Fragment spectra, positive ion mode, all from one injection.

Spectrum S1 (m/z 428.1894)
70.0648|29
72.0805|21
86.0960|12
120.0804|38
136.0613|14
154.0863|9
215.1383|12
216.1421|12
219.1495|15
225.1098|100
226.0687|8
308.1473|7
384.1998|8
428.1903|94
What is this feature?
Neutral losses: C8H13NO5 to 225.1098. Small ions: 154.0863 C8H12NO2+, 136.0613 C5H6N5+, 120.0804 C8H10N+, 86.0960 C5H12N+, 72.0805 C4H10N+, 70.0648 C4H8N+. Often a marker: 120.0804 (phenylalanine immonium), 70.0648 (proline immonium); isomers are possible. Formula: undetermined. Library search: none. RT = 3.7 min

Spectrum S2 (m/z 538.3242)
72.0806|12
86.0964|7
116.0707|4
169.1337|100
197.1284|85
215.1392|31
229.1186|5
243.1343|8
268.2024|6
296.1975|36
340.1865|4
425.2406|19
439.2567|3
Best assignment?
Ion C26H44N5O7+, likely [M+H]+ of C26H43N5O7; structure open. RT = 4.0 min.
Peak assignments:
- 340.1865 = C16H26N3O5+
- 296.1975 = C15H26N3O3+
- 268.2024 = C14H26N3O2+
- 243.1343 = C11H19N2O4+
- 229.1186 = C10H17N2O4+
- 215.1392 = C10H19N2O3+
- 197.1284 = C10H17N2O2+
- 169.1337 = C9H17N2O+
- 86.0964 = C5H12N+
- 72.0806 = C4H10N+

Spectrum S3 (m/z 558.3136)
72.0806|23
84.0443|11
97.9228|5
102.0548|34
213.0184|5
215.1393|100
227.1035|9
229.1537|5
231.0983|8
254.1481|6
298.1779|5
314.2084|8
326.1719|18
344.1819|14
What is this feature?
Small ions: 102.0548 C4H8NO2+, 84.0443 C4H6NO+, 72.0806 C4H10N+. Formula: undetermined. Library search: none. RT = 3.3 min

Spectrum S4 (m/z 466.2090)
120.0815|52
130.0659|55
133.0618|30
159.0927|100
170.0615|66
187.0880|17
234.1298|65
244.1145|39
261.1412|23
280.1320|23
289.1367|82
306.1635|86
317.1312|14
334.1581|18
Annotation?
Formula: undetermined. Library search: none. RT = 3.9 min

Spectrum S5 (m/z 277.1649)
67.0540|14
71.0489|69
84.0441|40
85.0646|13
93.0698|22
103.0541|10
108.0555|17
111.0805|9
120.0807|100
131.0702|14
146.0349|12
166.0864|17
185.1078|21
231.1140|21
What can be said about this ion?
Small ions: 166.0864 C9H12NO2+, 131.0702 C6H11O3+, 120.0807 C8H10N+, 111.0805 C7H11O+, 108.0555 C5H6N3+, 85.0646 C5H9O+, 84.0441 C4H6NO+, 71.0489 C4H7O+, 67.0540 C5H7+. Often a marker: 120.0807 (phenylalanine immonium), 84.0441 (glutamate or glutamine fragment); isomers are possible. Formula: undetermined. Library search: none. RT = 3.9 min

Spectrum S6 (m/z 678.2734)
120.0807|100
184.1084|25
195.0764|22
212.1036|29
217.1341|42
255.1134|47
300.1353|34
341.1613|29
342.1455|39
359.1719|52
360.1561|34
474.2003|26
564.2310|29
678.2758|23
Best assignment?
Small ions: 120.0807 C8H10N+. Often a marker: 120.0807 (phenylalanine immonium); isomers are possible. Formula: undetermined. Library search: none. RT = 3.4 min

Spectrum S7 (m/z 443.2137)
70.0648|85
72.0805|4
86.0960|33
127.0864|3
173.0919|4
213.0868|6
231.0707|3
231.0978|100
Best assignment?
Small ions: 86.0960 C5H12N+, 70.0648 C4H8N+. Often a marker: 86.0960 (leucine or isoleucine immonium), 70.0648 (proline immonium); isomers are possible. Tentative formulas, best first: C19H31N4O8+ 0.21. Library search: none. RT = 3.4 min

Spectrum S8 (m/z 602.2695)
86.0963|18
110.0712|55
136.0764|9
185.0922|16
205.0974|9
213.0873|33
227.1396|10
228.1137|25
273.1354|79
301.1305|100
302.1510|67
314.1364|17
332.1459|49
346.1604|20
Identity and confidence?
Small ions: 110.0712 C5H8N3+, 86.0963 C5H12N+. Often a marker: 110.0712 (histidine immonium), 86.0963 (leucine or isoleucine immonium); isomers are possible. Formula: undetermined. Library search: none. RT = 3.6 min

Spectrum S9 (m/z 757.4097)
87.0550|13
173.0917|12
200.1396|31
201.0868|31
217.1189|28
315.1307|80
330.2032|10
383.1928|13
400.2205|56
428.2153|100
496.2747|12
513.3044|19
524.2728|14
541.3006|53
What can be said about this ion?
Small ions: 173.0917 C7H13N2O3+, 87.0550 C3H7N2O+. Formula: undetermined. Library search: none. RT = 3.9 min

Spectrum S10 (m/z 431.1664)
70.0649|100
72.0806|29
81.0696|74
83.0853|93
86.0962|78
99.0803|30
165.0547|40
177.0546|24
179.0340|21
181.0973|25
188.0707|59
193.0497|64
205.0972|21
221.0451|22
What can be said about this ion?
Tentative formulas, best first: C18H27N2O10+ 0.78. Under C18H27N2O10+: peaks explained: 221.0451 C11H9O5+, 205.0972 C11H13N2O2+, 193.0497 C10H9O4+, 188.0707 C11H10NO2+, 181.0973 C9H13N2O2+, 179.0340 C9H7O4+, 177.0546 C10H9O3+, 165.0547 C9H9O3+, 99.0803 C6H11O+, 86.0962 C5H12N+, 83.0853 C6H11+, 81.0696 C6H9+, 72.0806 C4H10N+, 70.0649 C4H8N+. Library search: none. RT = 3.6 min

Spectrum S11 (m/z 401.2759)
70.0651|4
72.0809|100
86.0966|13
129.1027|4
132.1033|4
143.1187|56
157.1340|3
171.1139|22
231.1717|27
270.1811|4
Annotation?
Ion C19H37N4O5+, likely [M+H]+ of C19H36N4O5; structure open. A better scan would help confirm this. RT = 4.0 min.
Peak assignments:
- 143.1187 = C7H15N2O+
- 86.0966 = C5H12N+
- 72.0809 = C4H10N+
Candidates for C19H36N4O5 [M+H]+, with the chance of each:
- CCC(C)C(NC(=O)C(C)N)C(=O)NC(C(=O)NC(C(=O)O)C(C)C)C(C)C, p=0.26
- not listed, p=0.74

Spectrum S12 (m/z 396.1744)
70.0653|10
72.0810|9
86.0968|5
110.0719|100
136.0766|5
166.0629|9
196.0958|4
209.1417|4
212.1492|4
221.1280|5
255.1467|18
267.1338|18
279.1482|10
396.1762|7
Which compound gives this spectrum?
Small ions: 86.0968 C5H12N+, 72.0810 C4H10N+, 70.0653 C4H8N+. Formula: undetermined. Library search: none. RT = 3.4 min

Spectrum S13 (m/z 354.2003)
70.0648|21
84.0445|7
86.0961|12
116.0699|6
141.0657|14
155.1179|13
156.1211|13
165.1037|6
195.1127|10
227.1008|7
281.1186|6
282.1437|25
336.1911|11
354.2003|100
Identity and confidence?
Ion C15H29N3NaO5+, likely [M+Na]+ of C15H29N3O5; structure open. This ion alone may not settle the call. RT = 4.0 min.
Peak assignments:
- 354.2003 = C15H29N3NaO5+ (precursor)
- 227.1008 = C8H16N2NaO4+
- 195.1127 = C10H15N2O2+
- 155.1179 = C8H15N2O+
- 141.0657 = C6H9N2O2+
- 116.0699 = C5H10NO2+
- 86.0961 = C5H12N+
- 84.0445 = C4H6NO+
- 70.0648 = C4H8N+

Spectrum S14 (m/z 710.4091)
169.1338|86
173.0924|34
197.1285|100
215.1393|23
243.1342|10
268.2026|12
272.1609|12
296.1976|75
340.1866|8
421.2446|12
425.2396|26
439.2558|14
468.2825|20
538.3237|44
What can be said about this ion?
Small ions: 173.0924 C7H13N2O3+, 169.1338 C9H17N2O+. Formula: undetermined. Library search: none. RT = 4.0 min

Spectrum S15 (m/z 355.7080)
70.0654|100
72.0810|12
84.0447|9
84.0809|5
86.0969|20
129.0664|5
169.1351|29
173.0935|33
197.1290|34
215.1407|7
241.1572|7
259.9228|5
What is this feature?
Small ions: 86.0969 C5H12N+, 84.0447 C4H6NO+, 72.0810 C4H10N+, 70.0654 C4H8N+. Often a marker: 86.0969 (leucine or isoleucine immonium), 70.0654 (proline immonium); isomers are possible. Formula: undetermined. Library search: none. RT = 4.0 min

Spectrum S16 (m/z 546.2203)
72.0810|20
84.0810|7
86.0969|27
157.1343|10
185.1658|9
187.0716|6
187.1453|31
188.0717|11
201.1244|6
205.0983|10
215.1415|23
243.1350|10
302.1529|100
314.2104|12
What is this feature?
Small ions: 86.0969 C5H12N+, 84.0810 C5H10N+, 72.0810 C4H10N+. Often a marker: 86.0969 (leucine or isoleucine immonium); isomers are possible. Formula: undetermined. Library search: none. RT = 3.7 min

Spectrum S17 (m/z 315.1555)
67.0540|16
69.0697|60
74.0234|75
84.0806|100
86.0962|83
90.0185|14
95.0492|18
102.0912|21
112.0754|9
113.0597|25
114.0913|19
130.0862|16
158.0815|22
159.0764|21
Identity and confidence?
Ion formula probably C14H23N2O6+. RT = 4.1 min.
Peak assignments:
- 159.0764 = C6H11N2O3+
- 158.0815 = C7H12NO3+
- 130.0862 = C6H12NO2+
- 114.0913 = C6H12NO+
- 113.0597 = C6H9O2+
- 112.0754 = C6H10NO+
- 102.0912 = C5H12NO+
- 95.0492 = C6H7O+
- 90.0185 = C2H4NO3+
- 86.0962 = C5H12N+
- 84.0806 = C5H10N+
- 74.0234 = C2H4NO2+
- 69.0697 = C5H9+
- 67.0540 = C5H7+

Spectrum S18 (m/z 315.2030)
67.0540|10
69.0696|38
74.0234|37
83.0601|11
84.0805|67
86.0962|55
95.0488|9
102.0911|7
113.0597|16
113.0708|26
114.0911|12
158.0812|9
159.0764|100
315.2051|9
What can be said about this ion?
Ion formula probably C14H27N4O4+. RT = 4.0 min.
Peak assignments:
- 315.2051 = C14H27N4O4+ (precursor)
- 159.0764 = C6H11N2O3+
- 158.0812 = C7H12NO3+
- 114.0911 = C6H12NO+
- 113.0708 = C5H9N2O+
- 113.0597 = C6H9O2+
- 102.0911 = C5H12NO+
- 95.0488 = C6H7O+
- 86.0962 = C5H12N+
- 84.0805 = C5H10N+
- 83.0601 = C4H7N2+
- 74.0234 = C2H4NO2+
- 69.0696 = C5H9+
- 67.0540 = C5H7+

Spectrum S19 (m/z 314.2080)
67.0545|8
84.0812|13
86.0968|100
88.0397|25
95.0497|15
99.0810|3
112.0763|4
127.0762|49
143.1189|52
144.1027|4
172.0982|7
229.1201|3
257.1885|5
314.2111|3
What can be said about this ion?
Ion C15H28N3O4+, likely [M+H]+ of C15H27N3O4; structure open. RT = 4.0 min.
Peak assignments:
- 127.0762 = C7H11O2+
- 95.0497 = C6H7O+
- 88.0397 = C3H6NO2+
- 86.0968 = C5H12N+
- 84.0812 = C5H10N+
- 67.0545 = C5H7+

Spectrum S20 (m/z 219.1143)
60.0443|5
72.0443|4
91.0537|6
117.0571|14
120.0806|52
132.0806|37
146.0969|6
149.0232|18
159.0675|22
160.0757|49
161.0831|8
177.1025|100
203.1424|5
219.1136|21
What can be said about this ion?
Neutral losses: C2H2O to 177.1025. Small ions: 146.0969 C10H12N+, 132.0806 C9H10N+, 120.0806 C8H10N+, 91.0537 C7H7+. Often a marker: 120.0806 (phenylalanine immonium); isomers are possible. Formula: undetermined. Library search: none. RT = 3.5 min

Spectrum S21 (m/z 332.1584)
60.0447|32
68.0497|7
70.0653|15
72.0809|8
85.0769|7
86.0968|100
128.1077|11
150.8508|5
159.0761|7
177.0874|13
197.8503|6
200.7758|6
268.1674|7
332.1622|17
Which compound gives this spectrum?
Small ions: 159.0761 C6H11N2O3+, 86.0968 C5H12N+, 72.0809 C4H10N+, 70.0653 C4H8N+, 68.0497 C4H6N+, 60.0447 C2H6NO+. Often a marker: 86.0968 (leucine or isoleucine immonium); isomers are possible. Formula: undetermined. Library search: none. RT = 3.6 min

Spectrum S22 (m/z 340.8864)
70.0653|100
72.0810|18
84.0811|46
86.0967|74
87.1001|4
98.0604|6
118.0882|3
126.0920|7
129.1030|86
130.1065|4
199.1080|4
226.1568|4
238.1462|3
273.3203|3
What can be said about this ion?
Small ions: 98.0604 C5H8NO+, 86.0967 C5H12N+, 84.0811 C5H10N+, 72.0810 C4H10N+, 70.0653 C4H8N+. Often a marker: 86.0967 (leucine or isoleucine immonium), 84.0811 (lysine or pipecolate immonium), 70.0653 (proline immonium); isomers are possible. Formula: undetermined. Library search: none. RT = 3.4 min

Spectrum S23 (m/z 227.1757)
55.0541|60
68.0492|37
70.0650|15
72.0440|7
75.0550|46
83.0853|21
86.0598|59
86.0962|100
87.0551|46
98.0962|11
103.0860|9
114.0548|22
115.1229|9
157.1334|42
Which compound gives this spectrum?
Ion formula probably C12H23N2O2+. RT = 3.5 min.
Peak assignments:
- 157.1334 = C8H17N2O+ loss of C4H6O
- 115.1229 = C6H15N2+
- 114.0548 = C5H8NO2+
- 103.0860 = C4H11N2O+
- 98.0962 = C6H12N+
- 87.0551 = C3H7N2O+
- 86.0962 = C5H12N+
- 86.0598 = C4H8NO+
- 83.0853 = C6H11+
- 75.0550 = C2H7N2O+
- 72.0440 = C3H6NO+
- 70.0650 = C4H8N+
- 68.0492 = C4H6N+
- 55.0541 = C4H7+

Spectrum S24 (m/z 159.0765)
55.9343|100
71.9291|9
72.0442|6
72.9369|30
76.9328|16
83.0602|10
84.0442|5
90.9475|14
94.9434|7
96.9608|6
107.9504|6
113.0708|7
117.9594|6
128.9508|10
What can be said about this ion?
Ion formula probably C6H11N2O3+. Some main peaks are unassigned, so the spectrum may be mixed. RT = 3.5 min

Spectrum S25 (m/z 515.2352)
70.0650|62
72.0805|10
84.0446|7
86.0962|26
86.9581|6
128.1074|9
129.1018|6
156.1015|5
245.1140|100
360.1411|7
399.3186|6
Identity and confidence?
Ion formula probably C22H35N4O10+. RT = 3.7 min

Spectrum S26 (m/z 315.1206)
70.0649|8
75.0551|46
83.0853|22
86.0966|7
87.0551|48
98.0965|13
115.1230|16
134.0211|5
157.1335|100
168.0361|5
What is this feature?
Small ions: 157.1335 C8H17N2O+, 115.1230 C6H15N2+, 98.0965 C6H12N+, 87.0551 C3H7N2O+, 86.0966 C5H12N+, 83.0853 C6H11+, 75.0551 C2H7N2O+, 70.0649 C4H8N+. Formula: undetermined. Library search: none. RT = 3.8 min

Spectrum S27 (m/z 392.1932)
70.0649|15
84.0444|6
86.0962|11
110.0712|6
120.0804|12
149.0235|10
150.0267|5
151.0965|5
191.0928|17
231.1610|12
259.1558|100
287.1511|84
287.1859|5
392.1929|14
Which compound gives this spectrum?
Small ions: 120.0804 C8H10N+, 110.0712 C5H8N3+, 86.0962 C5H12N+, 84.0444 C4H6NO+, 70.0649 C4H8N+. Tentative formulas, best first: C18H26N5O5+ 0.29. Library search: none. RT = 3.6 min

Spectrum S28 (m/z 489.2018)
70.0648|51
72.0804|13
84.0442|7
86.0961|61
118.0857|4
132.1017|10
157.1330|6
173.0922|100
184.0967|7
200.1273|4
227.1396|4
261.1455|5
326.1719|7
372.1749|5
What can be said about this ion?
Small ions: 173.0922 C7H13N2O3+, 132.1017 C6H14NO2+, 86.0961 C5H12N+, 84.0442 C4H6NO+, 72.0804 C4H10N+, 70.0648 C4H8N+. Often a marker: 86.0961 (leucine or isoleucine immonium), 70.0648 (proline immonium); isomers are possible. Tentative formulas, best first: C28H29N2O6+ 0.42; C20H33N4O8S+ 0.13. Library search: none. RT = 3.8 min

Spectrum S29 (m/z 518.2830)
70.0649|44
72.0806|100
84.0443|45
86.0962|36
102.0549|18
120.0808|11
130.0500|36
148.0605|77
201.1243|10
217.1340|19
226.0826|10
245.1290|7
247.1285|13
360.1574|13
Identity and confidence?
Ion formula probably C22H40N5O9+. The call may need more than this one scan. RT = 4.0 min.
Peak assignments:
- 247.1285 = C10H19N2O5+
- 245.1290 = C14H17N2O2+
- 226.0826 = C9H12N3O4+
- 217.1340 = C13H17N2O+
- 148.0605 = C5H10NO4+
- 130.0500 = C5H8NO3+
- 120.0808 = C8H10N+
- 102.0549 = C4H8NO2+
- 86.0962 = C5H12N+
- 84.0443 = C4H6NO+
- 72.0806 = C4H10N+
- 70.0649 = C4H8N+

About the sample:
Species: Amycolatopsis japonicum
Mass spectrometer: Orbitrap ID-X
Preparation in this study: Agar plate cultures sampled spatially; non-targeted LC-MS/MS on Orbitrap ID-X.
Setting: agar plate
Study: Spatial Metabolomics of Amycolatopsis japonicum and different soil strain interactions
